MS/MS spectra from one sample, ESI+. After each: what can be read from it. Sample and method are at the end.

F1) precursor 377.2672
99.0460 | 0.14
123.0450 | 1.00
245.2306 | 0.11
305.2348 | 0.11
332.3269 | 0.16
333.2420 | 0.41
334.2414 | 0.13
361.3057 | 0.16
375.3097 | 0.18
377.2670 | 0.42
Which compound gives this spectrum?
A weak lead: MG 18:2, C21H38O4, [M+Na]+. This scan alone may not settle the call. Estimated probability 0.52. RT = 9.3 min.
Fragment ions: 123.0450 C7H7O2+; 333.2420 C19H34NaO3+; 377.2670 precursor

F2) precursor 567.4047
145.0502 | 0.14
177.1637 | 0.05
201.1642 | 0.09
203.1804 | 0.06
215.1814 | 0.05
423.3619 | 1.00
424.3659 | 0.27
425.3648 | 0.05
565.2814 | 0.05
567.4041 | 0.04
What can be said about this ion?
Ion formula probably C36H55O5+. Likely class: Prenol lipids. Estimated probability 0.88. RT = 9.2 min.
Candidates for C36H56O6 [M+H-H2O]+, with the chance of each: CC1=C(O)C(=O)CC(OC2CC(C)(C)CC3C4=CCC5C6(C)CCC(O)C(C)(CO)C6CCC5(C)C4(C)CCC23C)O1 0.14; not listed 0.86
Fragment ions: 145.0502 C6H9O4+; 177.1637 C13H21+; 201.1642 C15H21+; 203.1804 C15H23+; 215.1814 C16H23+; 423.3619 C30H47O+; 567.4041 precursor

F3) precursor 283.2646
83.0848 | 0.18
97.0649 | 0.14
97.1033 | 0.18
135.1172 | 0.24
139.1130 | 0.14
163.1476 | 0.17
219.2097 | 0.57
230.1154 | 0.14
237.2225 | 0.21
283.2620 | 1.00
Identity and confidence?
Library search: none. No formula scored well. Precursor loses C2H6O to 237.2225. Low-mass fragments fit 139.1130 C9H15O+. RT = 9.3 min

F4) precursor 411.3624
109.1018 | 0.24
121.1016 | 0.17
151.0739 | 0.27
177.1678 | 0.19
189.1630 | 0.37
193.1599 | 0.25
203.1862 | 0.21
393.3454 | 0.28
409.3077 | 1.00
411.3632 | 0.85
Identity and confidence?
Ion formula probably C29H47O+. This scan alone may not settle the call. RT = 9.4 min

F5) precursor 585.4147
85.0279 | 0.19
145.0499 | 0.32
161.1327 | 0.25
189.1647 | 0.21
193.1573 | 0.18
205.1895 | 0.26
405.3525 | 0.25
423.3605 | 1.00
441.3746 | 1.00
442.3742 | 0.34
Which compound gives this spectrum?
Ion formula probably C36H57O6+. RT = 9.3 min

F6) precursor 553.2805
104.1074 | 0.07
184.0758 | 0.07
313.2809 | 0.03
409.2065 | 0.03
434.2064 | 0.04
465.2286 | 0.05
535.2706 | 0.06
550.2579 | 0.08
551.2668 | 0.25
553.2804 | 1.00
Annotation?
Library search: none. Formula candidates: C31H36F3N4O2+ 0.14. Precursor loses H2O to 535.2706. Low-mass fragments fit 104.1074 C5H14NO+. Possible markers: 104.1074 (choline). RT = 9.3 min

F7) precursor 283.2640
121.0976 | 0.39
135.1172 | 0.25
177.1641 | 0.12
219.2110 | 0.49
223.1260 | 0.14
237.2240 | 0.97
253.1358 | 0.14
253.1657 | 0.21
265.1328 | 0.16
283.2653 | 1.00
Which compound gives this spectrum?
Ion formula probably C18H35O2+. Much of the strong signal is not assigned to this ion. RT = 9.3 min

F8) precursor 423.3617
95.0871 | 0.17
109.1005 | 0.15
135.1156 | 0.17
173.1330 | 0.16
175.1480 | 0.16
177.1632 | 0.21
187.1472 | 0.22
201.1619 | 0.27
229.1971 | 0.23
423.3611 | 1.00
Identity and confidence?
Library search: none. No formula scored well. Low-mass fragments fit 173.1330 C13H17+. RT = 9.3 min

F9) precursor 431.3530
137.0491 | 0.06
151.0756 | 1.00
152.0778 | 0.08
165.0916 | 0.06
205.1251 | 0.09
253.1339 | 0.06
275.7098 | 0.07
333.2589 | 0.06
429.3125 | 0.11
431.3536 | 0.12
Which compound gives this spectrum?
Ion formula probably C28H47O3+. Estimated probability 0.60. RT = 9.3 min.
Fragment ions: 151.0756 C9H11O2+; 165.0916 C10H13O2+; 333.2589 C25H33+; 431.3536 precursor

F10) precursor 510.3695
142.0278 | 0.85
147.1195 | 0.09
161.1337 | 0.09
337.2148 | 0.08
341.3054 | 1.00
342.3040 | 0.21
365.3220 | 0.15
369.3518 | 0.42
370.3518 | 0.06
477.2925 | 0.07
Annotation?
The ion is C29H53NO4P+. Likely class: Steroids and steroid derivatives. Estimated probability 0.98. RT = 9.2 min.
Fragment ions: 142.0278 C2H9NO4P+; 161.1337 C12H17+; 365.3220 C27H41+; 369.3518 C27H45+

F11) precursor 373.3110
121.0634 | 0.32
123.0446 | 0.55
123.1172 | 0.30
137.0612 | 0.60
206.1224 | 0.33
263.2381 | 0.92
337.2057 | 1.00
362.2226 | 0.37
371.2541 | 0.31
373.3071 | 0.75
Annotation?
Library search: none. No formula scored well. Low-mass fragments fit 137.0612 C8H9O2+, 123.1172 C9H15+. RT = 9.2 min

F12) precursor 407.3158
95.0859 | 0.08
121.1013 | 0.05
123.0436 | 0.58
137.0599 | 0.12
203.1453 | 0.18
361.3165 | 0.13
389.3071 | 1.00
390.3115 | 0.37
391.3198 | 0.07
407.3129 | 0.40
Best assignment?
Ion formula probably C25H43O4+. This scan alone may not settle the call. RT = 9.3 min

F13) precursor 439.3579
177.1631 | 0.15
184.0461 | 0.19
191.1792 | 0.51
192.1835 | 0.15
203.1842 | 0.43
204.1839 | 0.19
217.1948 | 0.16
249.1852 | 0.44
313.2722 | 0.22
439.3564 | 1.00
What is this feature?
The ion is C30H47O2+. RT = 9.3 min

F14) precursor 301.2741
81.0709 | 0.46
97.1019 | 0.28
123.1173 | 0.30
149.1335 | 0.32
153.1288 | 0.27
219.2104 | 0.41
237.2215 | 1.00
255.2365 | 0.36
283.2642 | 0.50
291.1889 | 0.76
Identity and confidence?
The ion is C18H37O3+. RT = 9.2 min

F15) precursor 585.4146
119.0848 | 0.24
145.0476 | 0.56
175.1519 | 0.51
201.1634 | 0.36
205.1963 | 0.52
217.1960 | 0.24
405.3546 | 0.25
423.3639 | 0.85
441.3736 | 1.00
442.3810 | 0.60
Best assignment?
Ion formula probably C36H57O6+. RT = 9.3 min

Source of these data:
Organism or sample type: Mus musculus
MS platform: maXis
Run details: material: feces; antibiotics: none; method: reverse phase C18, ESI positive, maXis Impact HD; treatment: normal chow diet; extract: ethanol-water (9:1); health: FVB none; time: 5 months; strain: FVB
Dataset: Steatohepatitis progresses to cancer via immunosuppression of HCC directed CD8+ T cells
